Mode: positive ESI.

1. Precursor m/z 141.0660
(123.055 100) C6H7N2O+
(141.066 25) C6H9N2O2+ precursor
(81.045 21) C4H5N2+
(95.060 11) C5H7N2+
(124.059 7)
(113.964 5)
(72.937 2)
(82.048 1)
-> [M+H]+ of C6H8N2O2; best candidate, uncertain: imidazole propionate, O=C(O)CCc1c[nH]cn1. Likely class: Azoles. Confidence 0.53. Retention 0.3 min.
Structure candidates for C6H8N2O2 [M+H]+, most likely first: imidazole propionate, O=C(O)CCc1c[nH]cn1 (0.53); 2-(1,2-dihydropyrazin-2-yl)acetic acid, O=C(O)CC1C=NC=CN1 (0.05); something else (0.42)

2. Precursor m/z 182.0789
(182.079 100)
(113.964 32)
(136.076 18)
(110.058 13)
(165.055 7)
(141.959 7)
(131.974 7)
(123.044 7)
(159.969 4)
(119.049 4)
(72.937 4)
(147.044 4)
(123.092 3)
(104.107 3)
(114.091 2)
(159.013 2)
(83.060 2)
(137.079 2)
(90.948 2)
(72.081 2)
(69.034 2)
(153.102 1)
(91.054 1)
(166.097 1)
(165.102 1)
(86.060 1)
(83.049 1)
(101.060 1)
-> Best ion formula, uncertain: C7H13NNaO3+. This ion alone may not settle the call. Retention 0.3 min.

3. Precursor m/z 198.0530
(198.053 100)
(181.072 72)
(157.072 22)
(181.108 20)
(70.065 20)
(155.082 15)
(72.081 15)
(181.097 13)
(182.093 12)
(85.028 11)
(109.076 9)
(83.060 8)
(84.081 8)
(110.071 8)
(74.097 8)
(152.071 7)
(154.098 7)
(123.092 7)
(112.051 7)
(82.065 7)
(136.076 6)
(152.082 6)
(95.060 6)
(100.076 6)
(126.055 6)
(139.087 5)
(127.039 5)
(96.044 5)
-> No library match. No confident formula. Small ions: 127.039 C6H7O3+, 110.071 C5H8N3+, 109.076 C6H9N2+, 100.076 C5H10NO+, 96.044 C5H6NO+, 95.060 C5H7N2+, 84.081 C5H10N+, 83.060 C4H7N2+, 74.097 C4H12N+, 72.081 C4H10N+, 70.065 C4H8N+. Retention 0.3 min.

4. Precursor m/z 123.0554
(123.055 100) C6H7N2O+ precursor
(81.045 45) C4H5N2+
(95.060 26) C5H7N2+
(79.018 16) C5H3O+
(88.023 7)
(80.050 5) C5H6N+
(70.013 5)
(96.044 4) C5H6NO+
(100.024 3)
(56.965 2)
(99.055 2)
(82.048 2)
(96.064 1)
(68.050 1)
(67.055 1)
(79.054 1)
(95.085 1)
(89.060 1)
(106.029 1)
(82.014 1)
(105.034 1)
(118.035 1)
(97.008 1)
(54.034 1)
-> Ion C6H7N2O+, likely [M+H]+ of C6H6N2O; structure open. Confidence 0.85. Retention 0.3 min.
Structure candidates, most likely first: 2-Acetylpyrazine, CC(=O)c1cnccn1 as [M+H]+ (0.40); imidazole propionate, O=C(O)CCc1c[nH]cn1 as [M+H-H2O]+ (0.07); something else (0.53)

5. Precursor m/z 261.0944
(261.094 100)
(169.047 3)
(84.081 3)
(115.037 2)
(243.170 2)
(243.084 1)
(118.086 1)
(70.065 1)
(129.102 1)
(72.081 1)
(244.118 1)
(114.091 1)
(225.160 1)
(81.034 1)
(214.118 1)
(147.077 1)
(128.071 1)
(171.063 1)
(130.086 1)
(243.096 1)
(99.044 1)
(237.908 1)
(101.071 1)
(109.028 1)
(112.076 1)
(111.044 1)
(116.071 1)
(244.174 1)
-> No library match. No confident formula. Precursor loses H2O to 243.084, C6H10O4 to 115.037. Small ions: 130.086 C6H12NO2+, 129.102 C6H13N2O+, 128.071 C6H10NO2+, 118.086 C5H12NO2+, 116.071 C5H10NO2+, 114.091 C6H12NO+, 112.076 C6H10NO+, 111.044 C6H7O2+, 109.028 C6H5O2+, 101.071 C4H9N2O+, 99.044 C5H7O2+, 84.081 C5H10N+, 81.034 C5H5O+, 72.081 C4H10N+, 70.065 C4H8N+. Retention 0.3 min.

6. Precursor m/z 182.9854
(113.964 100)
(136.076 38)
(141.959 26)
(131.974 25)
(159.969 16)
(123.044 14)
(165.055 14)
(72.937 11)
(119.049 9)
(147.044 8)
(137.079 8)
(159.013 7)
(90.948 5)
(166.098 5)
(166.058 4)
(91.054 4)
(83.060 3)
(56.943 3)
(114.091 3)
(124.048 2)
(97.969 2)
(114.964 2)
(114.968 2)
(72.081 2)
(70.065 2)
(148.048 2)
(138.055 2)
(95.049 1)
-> Reads as iron adduct ion (FeC5H7N2O2+). Confidence 0.77. Retention 0.3 min.

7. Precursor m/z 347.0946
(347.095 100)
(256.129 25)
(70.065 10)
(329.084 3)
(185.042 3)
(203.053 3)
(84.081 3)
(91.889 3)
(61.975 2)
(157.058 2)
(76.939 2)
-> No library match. No confident formula. Precursor loses H2O to 329.084, C6H10O5 to 185.042. Small ions: 84.081 C5H10N+, 70.065 C4H8N+. Retention 0.3 min.

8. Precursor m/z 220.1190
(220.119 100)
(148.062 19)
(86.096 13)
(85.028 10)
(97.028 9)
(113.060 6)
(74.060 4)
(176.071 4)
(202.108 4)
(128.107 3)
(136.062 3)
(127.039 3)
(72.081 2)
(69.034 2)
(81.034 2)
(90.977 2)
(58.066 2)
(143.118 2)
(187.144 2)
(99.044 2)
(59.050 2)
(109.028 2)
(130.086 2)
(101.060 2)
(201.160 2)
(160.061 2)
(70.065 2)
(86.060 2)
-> Best ion formula, uncertain: C10H14N5O+. Retention 0.3 min.

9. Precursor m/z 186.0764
(118.086 100)
(72.081 93) C4H10N+
(130.086 65) C6H12NO2+
(84.081 31) C5H10N+
(142.123 29)
(100.076 28) C5H10NO+
(143.118 27)
(146.081 27)
(142.086 26) C7H12NO2+
(112.076 25) C6H10NO+
(116.071 25) C5H10NO2+
(101.060 25) C5H9O2+
(144.102 22)
(70.065 21) C4H8N+
(128.071 14) C6H10NO2+
(130.050 14) C5H8NO3+
(145.097 13)
(86.060 12) C4H8NO+
(126.092 12)
(83.049 10) C5H7O+
(154.086 9)
(60.045 9) C2H6NO+
(128.107 8)
(55.055 8) C4H7+
(170.118 7)
(85.076 7)
(84.044 7) C4H6NO+
(171.149 6)
-> Ion C8H12NO4+, likely [M+H]+ of C8H11NO4; structure open. Confidence 0.78. Retention 0.3 min.

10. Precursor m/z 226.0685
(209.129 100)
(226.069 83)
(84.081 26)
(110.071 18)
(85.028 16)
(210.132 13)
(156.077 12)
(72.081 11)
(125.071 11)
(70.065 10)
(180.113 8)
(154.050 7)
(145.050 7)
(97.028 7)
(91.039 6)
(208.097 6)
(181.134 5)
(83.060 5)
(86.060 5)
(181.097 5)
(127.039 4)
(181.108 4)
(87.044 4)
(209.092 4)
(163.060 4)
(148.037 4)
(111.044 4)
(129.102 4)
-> Best ion formula, uncertain: C8H13NNaO5+. Retention 0.3 min.

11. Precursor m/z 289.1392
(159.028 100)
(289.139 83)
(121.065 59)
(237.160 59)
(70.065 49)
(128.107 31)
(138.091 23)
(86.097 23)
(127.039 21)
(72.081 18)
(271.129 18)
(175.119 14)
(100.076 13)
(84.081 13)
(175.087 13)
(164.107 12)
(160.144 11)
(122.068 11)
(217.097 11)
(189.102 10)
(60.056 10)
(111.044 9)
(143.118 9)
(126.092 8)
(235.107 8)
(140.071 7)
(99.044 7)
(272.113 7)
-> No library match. No confident formula. Precursor loses H2O to 271.129. Small ions: 143.118 C7H15N2O+, 140.071 C7H10NO2+, 138.091 C8H12NO+, 128.107 C7H14NO+, 127.039 C6H7O3+, 126.092 C7H12NO+, 121.065 C8H9O+, 111.044 C6H7O2+, 100.076 C5H10NO+, 99.044 C5H7O2+, 86.097 C5H12N+, 84.081 C5H10N+, 72.081 C4H10N+, 70.065 C4H8N+. Retention 0.3 min.

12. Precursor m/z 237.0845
(237.085 100) C9H14N2NaO4+ precursor
(146.060 24) C9H8NO+
(72.081 10) C4H10N+
(113.021 8) C3H6NaO3+
(192.102 8)
(86.096 6) C5H12N+
(213.923 5)
(193.134 4)
(84.081 4) C5H10N+
(136.076 4) C8H10NO+
(174.991 3)
(126.128 3)
(130.087 3) C6H12NO2+
(165.055 3) C9H9O3+
(120.081 3) C8H10N+
(90.977 3)
(220.097 3)
(221.092 3)
(81.034 3) C5H5O+
(176.216 2)
(147.063 2)
(163.011 2) C5H4N2NaO3+
(89.060 2) C4H9O2+
(191.082 2)
(185.081 2) C9H13O4+
(110.060 2) C6H8NO+
(203.938 2)
(193.003 2)
-> Ion C9H14N2NaO4+, likely [M+Na]+ of C9H14N2O4; structure open. This ion alone may not settle the call. Confidence 0.76. Retention 0.4 min.

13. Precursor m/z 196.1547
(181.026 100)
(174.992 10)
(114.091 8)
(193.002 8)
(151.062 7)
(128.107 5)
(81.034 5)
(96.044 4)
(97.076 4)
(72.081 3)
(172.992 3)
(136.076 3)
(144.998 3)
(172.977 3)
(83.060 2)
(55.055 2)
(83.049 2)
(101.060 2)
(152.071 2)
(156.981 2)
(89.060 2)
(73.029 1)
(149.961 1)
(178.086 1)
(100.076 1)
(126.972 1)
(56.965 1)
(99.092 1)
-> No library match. No confident formula. Retention 0.4 min.

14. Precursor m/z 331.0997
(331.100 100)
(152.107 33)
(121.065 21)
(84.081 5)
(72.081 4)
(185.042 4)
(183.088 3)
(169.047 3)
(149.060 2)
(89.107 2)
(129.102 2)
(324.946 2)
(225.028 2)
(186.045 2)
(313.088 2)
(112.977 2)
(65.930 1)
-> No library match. Candidate ion formulas, none certain: C10H15N6O7+, score 0.67. The first would be C10H14N6O7 as [M+H]+. Under C10H15N6O7+: main product ions: 313.088 C10H13N6O6+, 183.088 C7H11N4O2+, 129.102 C6H13N2O+, 84.081 C5H10N+, 72.081 C4H10N+. Precursor loses C6H10O4 to 185.042. Retention 0.4 min.

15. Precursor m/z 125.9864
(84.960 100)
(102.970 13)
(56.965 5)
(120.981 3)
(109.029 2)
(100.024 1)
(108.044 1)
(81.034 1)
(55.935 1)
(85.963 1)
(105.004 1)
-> Reads as calcium adduct ion (CaC3H4NO2+). Confidence 0.65. Retention 0.4 min.

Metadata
Source: Homo sapiens
Acquired on: Q Exactive
Preparation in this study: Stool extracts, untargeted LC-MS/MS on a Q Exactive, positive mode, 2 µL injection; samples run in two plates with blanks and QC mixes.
Clinical group: schizophrenia
Material: stool
Method: positive mode, Q Exactive
Study: Schizophrenia and aging study
MassIVE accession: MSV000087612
